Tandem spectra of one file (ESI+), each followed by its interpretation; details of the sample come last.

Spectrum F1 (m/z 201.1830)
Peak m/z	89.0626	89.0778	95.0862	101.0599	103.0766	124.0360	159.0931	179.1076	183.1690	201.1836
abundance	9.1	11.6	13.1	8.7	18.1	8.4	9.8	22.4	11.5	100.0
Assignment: Best ion formula, uncertain: C12H25O2+. Observed at 6.4 min.

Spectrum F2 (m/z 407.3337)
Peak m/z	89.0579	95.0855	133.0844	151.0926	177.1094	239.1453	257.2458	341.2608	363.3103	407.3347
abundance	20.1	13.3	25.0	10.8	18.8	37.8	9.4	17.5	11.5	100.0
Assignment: Best ion formula, uncertain: C22H47O6+. Observed at 6.7 min.

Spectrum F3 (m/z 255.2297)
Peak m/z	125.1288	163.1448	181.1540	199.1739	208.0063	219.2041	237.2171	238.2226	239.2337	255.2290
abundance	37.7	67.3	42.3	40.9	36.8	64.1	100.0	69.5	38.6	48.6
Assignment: Best ion formula, uncertain: C16H31O2+. Some main peaks are unassigned, so the spectrum may be mixed. Observed at 7.3 min.

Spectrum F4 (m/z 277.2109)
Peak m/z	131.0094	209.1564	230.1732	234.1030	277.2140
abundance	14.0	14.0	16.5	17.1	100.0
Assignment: The ion is C16H30NaO2+. Another ion of the same compound would help confirm this. Observed at 7.3 min.

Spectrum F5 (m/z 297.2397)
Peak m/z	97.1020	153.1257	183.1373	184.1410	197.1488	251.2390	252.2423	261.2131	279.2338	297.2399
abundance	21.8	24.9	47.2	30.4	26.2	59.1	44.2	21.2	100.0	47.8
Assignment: Best ion formula, uncertain: C18H33O3+. Observed at 6.6 min.

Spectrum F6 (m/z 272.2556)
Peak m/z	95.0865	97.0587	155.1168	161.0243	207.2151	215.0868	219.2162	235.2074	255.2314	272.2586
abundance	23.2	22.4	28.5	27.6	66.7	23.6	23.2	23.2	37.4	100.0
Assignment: Best ion formula, uncertain: C16H34NO2+. A better scan would help confirm this. Some main peaks are unassigned, so the spectrum may be mixed. Observed at 6.3 min.

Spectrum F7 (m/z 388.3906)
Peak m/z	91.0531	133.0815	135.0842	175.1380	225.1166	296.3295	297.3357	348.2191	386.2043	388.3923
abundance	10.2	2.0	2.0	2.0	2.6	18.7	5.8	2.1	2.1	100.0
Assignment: [M]+ of C27H50N; a weak lead is N-Benzyldimethylstearyl ammonium, CCCCCCCCCCCCCCCCCC[N+](C)(C)Cc1ccccc1 or something close to it. Observed at 7.4 min.
Fragment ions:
- 91.0531 C7H7+
- 296.3295 C20H42N+
- 388.3923 C27H50N+ (precursor)
Candidates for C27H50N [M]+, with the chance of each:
- N-Benzyldimethylstearyl ammonium, CCCCCCCCCCCCCCCCCC[N+](C)(C)Cc1ccccc1, p=0.58
- benzyl-methyl-octyl-undecylazanium, CCCCCCCCCCC[N+](C)(CCCCCCCC)Cc1ccccc1, p=0.03
- other, p=0.39

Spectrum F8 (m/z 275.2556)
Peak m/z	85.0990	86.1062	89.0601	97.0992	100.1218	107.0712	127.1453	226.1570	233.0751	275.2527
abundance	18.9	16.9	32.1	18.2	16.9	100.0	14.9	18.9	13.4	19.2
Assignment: Best ion formula, uncertain: C16H35O3+. A better scan would help confirm this. Observed at 6.8 min.

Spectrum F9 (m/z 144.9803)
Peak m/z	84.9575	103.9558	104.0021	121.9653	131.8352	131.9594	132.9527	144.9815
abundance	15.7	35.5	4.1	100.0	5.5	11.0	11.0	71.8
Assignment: Likely inorganic or metal-containing ion. Observed at 7.3 min.

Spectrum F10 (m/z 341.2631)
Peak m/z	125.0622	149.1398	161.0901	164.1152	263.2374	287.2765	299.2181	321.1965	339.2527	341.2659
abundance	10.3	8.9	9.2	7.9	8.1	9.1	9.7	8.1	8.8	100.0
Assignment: Best ion formula, uncertain: C18H38NaO4+. Another ion of the same compound would help confirm this. Observed at 7.0 min.

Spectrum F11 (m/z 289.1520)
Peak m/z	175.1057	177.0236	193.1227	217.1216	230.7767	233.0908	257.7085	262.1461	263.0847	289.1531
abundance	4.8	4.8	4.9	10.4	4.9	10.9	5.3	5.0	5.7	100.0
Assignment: Best ion formula, uncertain: C12H27NaO4P+. A better scan would help confirm this. Observed at 5.9 min.

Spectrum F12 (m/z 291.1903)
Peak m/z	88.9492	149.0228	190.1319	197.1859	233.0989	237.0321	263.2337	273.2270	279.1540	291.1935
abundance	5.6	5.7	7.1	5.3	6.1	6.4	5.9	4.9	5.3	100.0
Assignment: Best ion formula, uncertain: C16H28NaO3+. Another ion of the same compound would help confirm this. Observed at 6.1 min.

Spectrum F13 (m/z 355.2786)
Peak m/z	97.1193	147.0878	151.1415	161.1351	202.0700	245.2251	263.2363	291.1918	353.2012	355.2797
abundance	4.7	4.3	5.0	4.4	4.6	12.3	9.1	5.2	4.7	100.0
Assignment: Best ion formula, uncertain: C21H39O4+. A better scan would help confirm this. Observed at 7.0 min.

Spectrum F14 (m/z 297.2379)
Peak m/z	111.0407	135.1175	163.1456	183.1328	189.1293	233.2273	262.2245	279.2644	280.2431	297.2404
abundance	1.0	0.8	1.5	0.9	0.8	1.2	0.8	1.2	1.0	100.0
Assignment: Best ion formula, uncertain: C18H33O3+. A better scan would help confirm this. Observed at 6.8 min.

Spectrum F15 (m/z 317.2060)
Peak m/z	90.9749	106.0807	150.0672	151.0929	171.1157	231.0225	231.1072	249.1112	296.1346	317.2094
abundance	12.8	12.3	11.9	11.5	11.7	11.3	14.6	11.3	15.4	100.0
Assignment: The ion is C18H30NaO3+. Another ion of the same compound would help confirm this. Some main peaks are unassigned, so the spectrum may be mixed. Observed at 6.2 min.

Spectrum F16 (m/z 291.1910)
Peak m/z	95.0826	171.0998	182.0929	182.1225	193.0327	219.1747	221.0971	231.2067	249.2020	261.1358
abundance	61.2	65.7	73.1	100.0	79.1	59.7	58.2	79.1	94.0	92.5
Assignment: Best ion formula, uncertain: C16H28NaO3+. Another ion of the same compound would help confirm this. Observed at 6.1 min.

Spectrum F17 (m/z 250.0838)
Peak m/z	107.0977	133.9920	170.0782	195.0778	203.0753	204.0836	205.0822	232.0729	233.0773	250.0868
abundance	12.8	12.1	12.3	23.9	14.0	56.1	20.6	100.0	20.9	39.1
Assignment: Best ion formula, uncertain: C16H12NO2+. Observed at 7.5 min.

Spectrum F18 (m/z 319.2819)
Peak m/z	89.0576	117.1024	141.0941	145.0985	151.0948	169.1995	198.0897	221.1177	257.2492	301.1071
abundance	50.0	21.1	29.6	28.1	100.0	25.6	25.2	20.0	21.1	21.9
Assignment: The ion is C18H39O4+. A better scan would help confirm this. Some main peaks are unassigned, so the spectrum may be mixed. Observed at 5.8 min.

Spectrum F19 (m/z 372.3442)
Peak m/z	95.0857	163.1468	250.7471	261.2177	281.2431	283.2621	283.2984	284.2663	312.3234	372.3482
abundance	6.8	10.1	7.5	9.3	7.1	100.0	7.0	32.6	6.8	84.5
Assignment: Best ion formula, uncertain: C22H46NO3+. A better scan would help confirm this. Observed at 6.2 min.
Fragment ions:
- 95.0857 C7H11+
- 163.1468 C12H19+
- 283.2621 C18H35O2+
- 283.2984 C19H39O+
- 312.3234 C20H42NO+
- 372.3482 C22H46NO3+ (precursor)

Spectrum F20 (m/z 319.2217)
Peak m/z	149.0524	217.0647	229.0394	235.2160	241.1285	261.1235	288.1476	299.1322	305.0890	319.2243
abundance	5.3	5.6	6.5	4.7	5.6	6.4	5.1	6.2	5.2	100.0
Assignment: Best ion formula, uncertain: C18H32NaO3+. Another ion of the same compound would help confirm this. Observed at 6.6 min.

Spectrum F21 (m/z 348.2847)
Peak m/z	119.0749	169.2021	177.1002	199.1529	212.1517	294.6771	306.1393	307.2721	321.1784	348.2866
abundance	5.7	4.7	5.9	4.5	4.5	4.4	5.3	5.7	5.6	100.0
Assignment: Best ion formula, uncertain: C22H38NO2+. A better scan would help confirm this. Observed at 7.1 min.

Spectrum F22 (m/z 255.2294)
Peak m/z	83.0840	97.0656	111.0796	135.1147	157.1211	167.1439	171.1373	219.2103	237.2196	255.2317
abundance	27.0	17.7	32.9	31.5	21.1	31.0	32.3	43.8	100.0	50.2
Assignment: Best ion formula, uncertain: C16H31O2+. Observed at 7.3 min.
Fragment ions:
- 83.0840 C6H11+
- 97.0656 C6H9O+
- 111.0796 C7H11O+
- 135.1147 C10H15+
- 157.1211 C9H17O2+
- 167.1439 C11H19O+
- 171.1373 C10H19O2+
- 219.2103 C16H27+
- 237.2196 C16H29O+
- 255.2317 C16H31O2+ (precursor)

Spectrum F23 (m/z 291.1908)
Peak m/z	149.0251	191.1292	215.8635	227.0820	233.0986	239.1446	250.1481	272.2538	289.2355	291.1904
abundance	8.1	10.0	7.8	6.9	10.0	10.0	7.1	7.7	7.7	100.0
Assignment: Best ion formula, uncertain: C16H28NaO3+. Another ion of the same compound would help confirm this. Observed at 6.1 min.

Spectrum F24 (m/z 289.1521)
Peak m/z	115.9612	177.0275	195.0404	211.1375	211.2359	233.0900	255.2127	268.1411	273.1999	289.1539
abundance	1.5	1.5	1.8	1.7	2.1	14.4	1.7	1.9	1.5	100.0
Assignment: [M+Na]+ of C12H27O4P; a weak lead is Triisobutyl phosphate, CC(C)COP(=O)(OCC(C)C)OCC(C)C or something close to it. Class: Organic phosphoric acids and derivatives. Observed at 5.8 min.
Fragment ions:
- 177.0275 C4H11NaO4P+
- 233.0900 C8H19NaO4P+
- 289.1539 C12H27NaO4P+ (precursor)
Candidates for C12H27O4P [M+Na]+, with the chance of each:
- Triisobutyl phosphate, CC(C)COP(=O)(OCC(C)C)OCC(C)C, p=0.45
- butan-2-yl bis(2-methylpropyl) phosphate, CCC(C)OP(=O)(OCC(C)C)OCC(C)C, p=0.07
- other, p=0.48

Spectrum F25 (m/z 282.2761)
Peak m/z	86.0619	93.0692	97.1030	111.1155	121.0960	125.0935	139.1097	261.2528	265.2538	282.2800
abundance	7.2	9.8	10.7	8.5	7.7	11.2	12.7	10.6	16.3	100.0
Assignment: The ion is C18H36NO+. A better scan would help confirm this. Observed at 7.4 min.

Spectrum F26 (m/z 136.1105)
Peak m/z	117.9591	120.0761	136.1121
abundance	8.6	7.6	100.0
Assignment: Best ion formula, uncertain: C9H14N+. A better scan would help confirm this. Observed at 7.1 min.

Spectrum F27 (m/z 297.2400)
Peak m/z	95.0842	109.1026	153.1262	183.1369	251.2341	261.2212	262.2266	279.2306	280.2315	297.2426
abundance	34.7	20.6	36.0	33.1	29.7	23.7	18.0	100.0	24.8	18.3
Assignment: Likely formula C18H32O3 ([M+H]+, ion C18H33O3+). Observed at 6.5 min.
Fragment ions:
- 95.0842 C7H11+
- 109.1026 C8H13+
- 153.1262 C10H17O+
- 183.1369 C11H19O2+
- 251.2341 C17H31O+
- 261.2212 C18H29O+
- 279.2306 C18H31O2+
- 297.2426 C18H33O3+ (precursor)

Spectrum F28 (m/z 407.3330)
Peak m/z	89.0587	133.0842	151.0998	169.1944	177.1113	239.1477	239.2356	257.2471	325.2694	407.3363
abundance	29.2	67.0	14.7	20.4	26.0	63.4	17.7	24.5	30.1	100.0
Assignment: [M+H]+ of C22H46O6; a weak lead is Laureth-5, CCCCCCCCCCCCOCCOCCOCCOCCOCCO or something close to it. Class: Organooxygen compounds. Observed at 6.7 min.
Fragment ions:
- 169.1944 C12H25+
- 239.1477 C10H23O6+
- 257.2471 C16H33O2+
- 325.2694 C20H37O3+
- 407.3363 C22H47O6+ (precursor)
Candidates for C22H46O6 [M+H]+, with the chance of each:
- Laureth-5, CCCCCCCCCCCCOCCOCCOCCOCCOCCO, p=0.37
- CCCCCCC(C)CCCCOCCOCCOCCOCCOCCO, p=0.12
- CCCCCCCC(C)CCCOCCOCCOCCOCCOCCO, p=0.05
- CCCCCCCCCC(C)COCCOCCOCCOCCOCCO, p=0.04
- other, p=0.42

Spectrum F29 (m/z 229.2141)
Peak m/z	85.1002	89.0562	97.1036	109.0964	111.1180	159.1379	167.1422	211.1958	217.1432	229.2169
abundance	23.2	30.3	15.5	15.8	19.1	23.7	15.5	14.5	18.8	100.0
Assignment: Best ion formula, uncertain: C14H29O2+. A better scan would help confirm this. Observed at 7.2 min.

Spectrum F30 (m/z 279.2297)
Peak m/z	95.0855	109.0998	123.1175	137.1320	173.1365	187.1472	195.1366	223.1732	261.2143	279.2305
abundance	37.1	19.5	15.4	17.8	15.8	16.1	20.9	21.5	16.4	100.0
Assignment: Best ion formula, uncertain: C18H31O2+. Observed at 6.0 min.

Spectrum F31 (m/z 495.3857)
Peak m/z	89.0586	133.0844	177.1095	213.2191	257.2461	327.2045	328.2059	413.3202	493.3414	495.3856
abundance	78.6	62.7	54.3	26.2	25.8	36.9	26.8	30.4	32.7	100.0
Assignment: Best ion formula, uncertain: C26H55O8+. Observed at 6.7 min.

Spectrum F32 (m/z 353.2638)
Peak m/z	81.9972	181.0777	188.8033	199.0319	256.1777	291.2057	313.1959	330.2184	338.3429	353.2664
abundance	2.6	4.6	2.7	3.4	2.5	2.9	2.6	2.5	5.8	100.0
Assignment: The ion is C19H38NaO4+. Another ion of the same compound would help confirm this. Observed at 7.3 min.

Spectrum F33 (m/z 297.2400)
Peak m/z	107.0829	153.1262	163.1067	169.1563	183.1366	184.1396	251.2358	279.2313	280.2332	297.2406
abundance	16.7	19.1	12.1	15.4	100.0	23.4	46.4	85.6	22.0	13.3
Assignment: Likely formula C18H32O3 ([M+H]+, ion C18H33O3+). Observed at 6.5 min.
Fragment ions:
- 153.1262 C10H17O+
- 183.1366 C11H19O2+
- 251.2358 C17H31O+
- 279.2313 C18H31O2+
- 297.2406 C18H33O3+ (precursor)

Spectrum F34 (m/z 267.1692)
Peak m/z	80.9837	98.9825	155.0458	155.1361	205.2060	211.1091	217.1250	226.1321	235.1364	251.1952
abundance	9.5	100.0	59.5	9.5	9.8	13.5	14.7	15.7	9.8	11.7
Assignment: Likely formula C12H27O4P ([M+H]+, ion C12H28O4P+). A better scan would help confirm this. Observed at 5.9 min.
Fragment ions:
- 98.9825 H4O4P+
- 155.0458 C4H12O4P+
- 211.1091 C8H20O4P+
Candidates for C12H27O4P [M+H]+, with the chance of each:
- Tributyl phosphate, CCCCOP(=O)(OCCCC)OCCCC, p=0.45
- Triisobutyl phosphate, CC(C)COP(=O)(OCC(C)C)OCC(C)C, p=0.05
- other, p=0.50

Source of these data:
Organism: Homo sapiens
Instrument: maXis
Method: maXis Impact, ESI positive
Time: 4 months after first collection (Time2)
Extract: ethanol-water (1:1)
Material: hand skin swab
Project: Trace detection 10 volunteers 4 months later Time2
